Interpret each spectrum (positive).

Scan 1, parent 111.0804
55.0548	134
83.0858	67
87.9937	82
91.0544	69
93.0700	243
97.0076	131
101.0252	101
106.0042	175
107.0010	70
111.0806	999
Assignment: C7H11O+; most likely C7H10O as [M+H]+. No structure assigned.

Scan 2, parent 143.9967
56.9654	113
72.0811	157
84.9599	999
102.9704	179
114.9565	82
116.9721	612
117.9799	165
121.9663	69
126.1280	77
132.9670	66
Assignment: Reads as inorganic or metal-containing ion.

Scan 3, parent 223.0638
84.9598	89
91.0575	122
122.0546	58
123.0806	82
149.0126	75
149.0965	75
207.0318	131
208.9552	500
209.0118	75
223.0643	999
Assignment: No confident formula. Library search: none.

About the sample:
Acquired on: Q Exactive
Preparation in this study: Chemical standards in plate wells, 5 uL injection, Q Exactive, positive mode data-dependent MS/MS with an Xcalibur instrument method.
Run type: standard
Method: Q Exactive, positive mode
Material: chemical standard
Data set: MSMS-Chooser Methods - Q Exactive
Tags: metabolomics, MSMS-Chooser, Chemical Standards
